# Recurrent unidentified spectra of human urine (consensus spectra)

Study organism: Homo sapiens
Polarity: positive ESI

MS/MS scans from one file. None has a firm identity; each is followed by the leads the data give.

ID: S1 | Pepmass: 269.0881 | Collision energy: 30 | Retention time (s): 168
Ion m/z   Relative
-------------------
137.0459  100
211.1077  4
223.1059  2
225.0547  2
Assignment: Tentatively Inosine, O=c1nc[nH]c2c1ncn2C1OC(CO)C(O)C1O (C10H12N4O5, [M+H]+).
Structure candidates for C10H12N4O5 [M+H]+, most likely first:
- Inosine, O=c1nc[nH]c2c1ncn2C1OC(CO)C(O)C1O: 0.56
- Allopurinol riboside, OCC1OC(n2ncc3c(O)ncnc32)C(O)C1O: 0.16
- other: 0.28

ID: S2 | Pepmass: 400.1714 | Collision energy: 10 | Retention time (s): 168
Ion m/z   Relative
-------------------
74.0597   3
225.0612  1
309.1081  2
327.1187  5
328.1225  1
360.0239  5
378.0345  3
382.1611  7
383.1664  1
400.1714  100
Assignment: C17H26N3O8+; most likely C17H25N3O8 as [M+H]+. No structure assigned. Likely class: Benzene and substituted derivatives. This scan alone may not settle the call.
Structure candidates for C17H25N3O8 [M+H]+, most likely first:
- CC(O)C(=O)Nc1cc(C(=O)NCC(O)CO)cc(C(=O)NCC(O)CO)c1 (in silico): 0.09
- CC(O)C(=O)Nc1cc(C(=O)NC(CO)CO)cc(C(=O)NC(CO)CO)c1: 0.08
- other: 0.83

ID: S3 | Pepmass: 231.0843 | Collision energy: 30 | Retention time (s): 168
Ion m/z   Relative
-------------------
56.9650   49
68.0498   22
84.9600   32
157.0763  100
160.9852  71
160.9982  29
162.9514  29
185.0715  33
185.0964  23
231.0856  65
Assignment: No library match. No confident formula. Fragments with one fitting formula: 157.0763 C10H9N2+, 68.0498 C4H6N+.

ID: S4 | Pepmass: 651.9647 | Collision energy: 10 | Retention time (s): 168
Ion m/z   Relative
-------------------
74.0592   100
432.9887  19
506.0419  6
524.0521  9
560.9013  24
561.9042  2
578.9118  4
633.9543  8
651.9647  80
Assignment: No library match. No confident formula. Precursor loses C3H9NO2 to 560.9013.

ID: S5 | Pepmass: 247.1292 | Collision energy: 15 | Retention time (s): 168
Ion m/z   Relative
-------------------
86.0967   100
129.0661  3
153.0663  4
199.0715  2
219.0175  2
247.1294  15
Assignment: C10H19N2O5+; most likely C10H18N2O5 as [M+H]+. No structure assigned. Likely class: Carboxylic acids and derivatives.
Structure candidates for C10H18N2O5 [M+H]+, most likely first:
- Ile-Asp, CCC(C)C(N)C(=O)NC(CC(=O)O)C(=O)O: 0.21
- Leu-Asp, CC(C)CC(N)C(=O)NC(CC(=O)O)C(=O)O: 0.16
- other: 0.63

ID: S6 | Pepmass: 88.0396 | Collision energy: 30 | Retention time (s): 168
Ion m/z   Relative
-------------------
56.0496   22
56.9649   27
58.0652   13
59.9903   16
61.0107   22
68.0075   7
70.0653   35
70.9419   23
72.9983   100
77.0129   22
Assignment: Ion formula probably C3H6NO2+. This spectrum alone may not be enough to confirm it.

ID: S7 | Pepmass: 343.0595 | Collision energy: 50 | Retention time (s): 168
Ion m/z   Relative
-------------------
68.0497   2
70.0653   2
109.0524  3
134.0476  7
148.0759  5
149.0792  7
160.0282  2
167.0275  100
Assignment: Main product ions: 167.0275 C7H7N2OS+, 148.0759 C9H10NO+. C13H15N2O7S+; most likely C13H14N2O7S as [M+H]+. No structure assigned. Likely class: Organooxygen compounds.

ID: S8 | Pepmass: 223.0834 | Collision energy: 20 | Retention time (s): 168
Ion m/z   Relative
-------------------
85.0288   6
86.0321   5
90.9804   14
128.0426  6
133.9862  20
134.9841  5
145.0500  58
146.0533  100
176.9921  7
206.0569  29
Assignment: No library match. No confident formula. Precursor loses NH3 to 206.0569. Fragments with one fitting formula: 145.0500 C6H9O4+, 85.0288 C4H5O2+.

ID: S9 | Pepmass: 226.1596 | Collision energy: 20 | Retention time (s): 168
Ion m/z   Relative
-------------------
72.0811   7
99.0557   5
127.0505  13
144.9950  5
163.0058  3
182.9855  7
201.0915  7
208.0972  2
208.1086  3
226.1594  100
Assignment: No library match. No confident formula.

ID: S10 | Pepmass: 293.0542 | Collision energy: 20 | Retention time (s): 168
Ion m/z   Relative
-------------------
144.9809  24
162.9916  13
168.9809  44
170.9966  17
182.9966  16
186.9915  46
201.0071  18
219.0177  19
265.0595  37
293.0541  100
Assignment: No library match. No confident formula. Precursor loses CO to 265.0595.

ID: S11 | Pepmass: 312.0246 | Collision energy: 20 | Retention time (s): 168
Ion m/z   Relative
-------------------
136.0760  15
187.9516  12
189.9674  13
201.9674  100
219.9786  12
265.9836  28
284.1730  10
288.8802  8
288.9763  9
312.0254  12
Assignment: Reads as inorganic or metal-containing ion.

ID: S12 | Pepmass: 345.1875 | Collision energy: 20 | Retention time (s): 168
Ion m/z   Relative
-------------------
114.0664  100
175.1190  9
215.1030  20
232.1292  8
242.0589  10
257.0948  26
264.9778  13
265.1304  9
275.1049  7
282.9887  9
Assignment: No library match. No confident formula. Fragments with one fitting formula: 114.0664 C4H8N3O+.

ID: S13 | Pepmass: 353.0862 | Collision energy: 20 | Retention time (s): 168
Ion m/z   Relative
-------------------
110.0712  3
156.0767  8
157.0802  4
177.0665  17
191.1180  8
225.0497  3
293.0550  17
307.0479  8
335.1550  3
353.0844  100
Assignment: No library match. No confident formula. Fragments with one fitting formula: 156.0767 C6H10N3O2+, 110.0712 C5H8N3+. Often a marker: 110.0712 (histidine immonium); isomers are possible.

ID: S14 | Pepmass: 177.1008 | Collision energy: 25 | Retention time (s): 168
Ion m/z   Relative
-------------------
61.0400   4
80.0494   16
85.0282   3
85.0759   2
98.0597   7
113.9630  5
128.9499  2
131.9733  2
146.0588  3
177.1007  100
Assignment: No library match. No confident formula. Precursor loses CH5N to 146.0588. Fragments with one fitting formula: 85.0759 C4H9N2+, 80.0494 C5H6N+.

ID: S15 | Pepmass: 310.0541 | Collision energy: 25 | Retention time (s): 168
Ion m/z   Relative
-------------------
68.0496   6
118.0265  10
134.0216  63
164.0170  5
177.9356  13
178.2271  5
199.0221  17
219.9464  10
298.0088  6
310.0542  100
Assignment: C11H13NNaO8+; most likely C11H13NO8 as [M+Na]+. No structure assigned. Likely class: Organooxygen compounds. This scan alone may not settle the call.
Structure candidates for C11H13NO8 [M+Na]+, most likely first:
- O=C(O)C1OC(On2ccccc2=O)C(O)C(O)C1O (in silico): 0.10
- other: 0.90

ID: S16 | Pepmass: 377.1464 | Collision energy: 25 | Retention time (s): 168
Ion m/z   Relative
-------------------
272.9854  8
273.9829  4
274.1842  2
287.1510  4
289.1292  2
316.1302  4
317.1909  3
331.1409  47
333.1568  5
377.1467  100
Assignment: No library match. Ranked ion formulas (unconfirmed): C17H21N4O6+ (58% of fragment height). Precursor loses CO2 to 333.1568, CH2O2 to 331.1409.

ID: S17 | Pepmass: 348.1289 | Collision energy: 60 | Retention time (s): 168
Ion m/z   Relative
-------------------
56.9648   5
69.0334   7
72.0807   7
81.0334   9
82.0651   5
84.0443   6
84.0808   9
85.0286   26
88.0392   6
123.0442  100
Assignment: Peaks explained: 123.0442 C7H7O2+, 85.0286 C4H5O2+, 81.0334 C5H5O+. Ion formula probably C14H22NO9+.

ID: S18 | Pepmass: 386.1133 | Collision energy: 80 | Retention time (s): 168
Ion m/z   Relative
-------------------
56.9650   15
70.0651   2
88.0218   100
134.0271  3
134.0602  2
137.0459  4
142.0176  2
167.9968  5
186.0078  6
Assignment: Assigned ions: 137.0459 C5H5N4O+, 88.0218 C3H6NS+. Tentatively NC(CCSCC1OC(n2cnc3c(O)ncnc32)C(O)C1O)C(=O)O (C14H19N5O6S, [M+H]+). Likely class: 5'-deoxyribonucleosides.
Structure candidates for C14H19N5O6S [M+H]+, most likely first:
- NC(CCSCC1OC(n2cnc3c(O)ncnc32)C(O)C1O)C(=O)O: 0.55
- other: 0.45

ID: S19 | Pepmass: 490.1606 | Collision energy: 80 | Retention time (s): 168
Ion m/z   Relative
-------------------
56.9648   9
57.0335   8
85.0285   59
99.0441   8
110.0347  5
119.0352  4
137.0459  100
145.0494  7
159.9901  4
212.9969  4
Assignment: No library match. No confident formula. Fragments with one fitting formula: 137.0459 C5H5N4O+, 110.0347 C4H4N3O+, 99.0441 C5H7O2+, 85.0285 C4H5O2+, 57.0335 C3H5O+.

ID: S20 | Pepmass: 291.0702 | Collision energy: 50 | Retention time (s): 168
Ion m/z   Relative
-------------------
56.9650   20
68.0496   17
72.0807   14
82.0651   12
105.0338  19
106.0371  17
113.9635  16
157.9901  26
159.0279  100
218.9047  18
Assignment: Ion formula probably C10H12N4NaO5+.
Structure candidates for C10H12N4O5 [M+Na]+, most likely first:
- Inosine, O=c1nc[nH]c2c1ncn2C1OC(CO)C(O)C1O: 0.30
- other: 0.70

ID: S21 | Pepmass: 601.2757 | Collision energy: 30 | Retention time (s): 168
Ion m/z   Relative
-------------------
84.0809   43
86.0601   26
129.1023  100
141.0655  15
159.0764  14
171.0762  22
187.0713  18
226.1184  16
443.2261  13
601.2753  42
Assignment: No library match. No confident formula. Fragments with one fitting formula: 171.0762 C7H11N2O3+, 159.0764 C6H11N2O3+, 129.1023 C6H13N2O+, 86.0601 C4H8NO+, 84.0809 C5H10N+. Often a marker: 84.0809 (lysine or pipecolate immonium); isomers are possible.

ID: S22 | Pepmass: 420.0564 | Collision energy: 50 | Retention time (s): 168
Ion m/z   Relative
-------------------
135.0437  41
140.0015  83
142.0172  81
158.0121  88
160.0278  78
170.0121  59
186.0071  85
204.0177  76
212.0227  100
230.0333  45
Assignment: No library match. Ranked ion formulas (unconfirmed): C19H13ClF2N3O4+ (93% of fragment height).

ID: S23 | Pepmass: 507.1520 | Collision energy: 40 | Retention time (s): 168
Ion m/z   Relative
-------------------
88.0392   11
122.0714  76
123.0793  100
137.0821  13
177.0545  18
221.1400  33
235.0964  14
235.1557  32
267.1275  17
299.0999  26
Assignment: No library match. No confident formula. Fragments with one fitting formula: 137.0821 C6H9N4+, 122.0714 C6H8N3+, 88.0392 C3H6NO2+.

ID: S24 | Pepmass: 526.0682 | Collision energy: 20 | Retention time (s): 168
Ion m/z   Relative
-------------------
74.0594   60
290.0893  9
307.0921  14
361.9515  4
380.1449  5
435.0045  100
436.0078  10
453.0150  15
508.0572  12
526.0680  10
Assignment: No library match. No confident formula. Precursor loses H2O to 508.0572, C3H9NO2 to 435.0045.

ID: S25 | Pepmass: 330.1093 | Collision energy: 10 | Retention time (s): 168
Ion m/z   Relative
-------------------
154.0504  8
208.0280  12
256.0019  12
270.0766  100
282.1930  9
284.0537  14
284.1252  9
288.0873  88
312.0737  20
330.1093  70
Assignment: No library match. Ranked ion formulas (unconfirmed): C16H16N3O5+ (49% of fragment height). Fragments with one fitting formula: 154.0504 C7H8NO3+.

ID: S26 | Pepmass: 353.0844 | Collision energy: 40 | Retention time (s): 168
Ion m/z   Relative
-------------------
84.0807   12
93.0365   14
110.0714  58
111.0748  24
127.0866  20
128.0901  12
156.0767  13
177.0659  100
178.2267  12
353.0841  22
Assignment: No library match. Ranked ion formulas (unconfirmed): C12H13N6O7+ (48% of fragment height). Fragments with one fitting formula: 156.0767 C6H10N3O2+, 127.0866 C6H11N2O+, 110.0714 C5H8N3+, 84.0807 C5H10N+. Often a marker: 110.0714 (histidine immonium); isomers are possible.

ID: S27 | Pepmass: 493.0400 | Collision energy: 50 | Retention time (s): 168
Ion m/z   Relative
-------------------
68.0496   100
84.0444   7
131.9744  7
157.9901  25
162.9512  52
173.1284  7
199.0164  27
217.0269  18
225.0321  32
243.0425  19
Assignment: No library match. No confident formula. Fragments with one fitting formula: 173.1284 C8H17N2O2+, 84.0444 C4H6NO+, 68.0496 C4H6N+.

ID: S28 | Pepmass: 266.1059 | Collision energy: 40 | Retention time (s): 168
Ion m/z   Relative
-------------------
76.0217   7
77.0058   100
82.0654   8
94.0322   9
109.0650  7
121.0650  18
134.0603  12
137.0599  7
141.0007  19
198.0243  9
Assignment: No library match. Ranked ion formulas (unconfirmed): C10H20NO5S+ (84% of fragment height). The first would be C10H19NO5S as [M+H]+. Under C10H20NO5S+: main product ions: 141.0007 C6H5O2S+, 121.0650 C8H9O+, 77.0058 C2H5OS+.

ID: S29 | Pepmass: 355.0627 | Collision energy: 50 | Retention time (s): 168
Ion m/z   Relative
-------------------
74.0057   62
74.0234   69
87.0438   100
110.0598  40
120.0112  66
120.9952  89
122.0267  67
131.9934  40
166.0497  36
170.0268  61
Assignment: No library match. Ranked ion formulas (unconfirmed): C11H19N2O7S2+ (75% of fragment height). Fragments with one fitting formula: 110.0598 C6H8NO+, 87.0438 C4H7O2+, 74.0234 C2H4NO2+.

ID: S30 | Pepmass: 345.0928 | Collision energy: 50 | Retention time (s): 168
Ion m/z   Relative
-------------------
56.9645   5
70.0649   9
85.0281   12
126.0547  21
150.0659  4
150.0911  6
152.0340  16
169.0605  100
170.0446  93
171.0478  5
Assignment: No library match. No confident formula. Precursor loses C6H8O6 to 169.0605. Fragments with one fitting formula: 152.0340 C7H6NO3+, 126.0547 C6H8NO2+, 85.0281 C4H5O2+, 70.0649 C4H8N+.
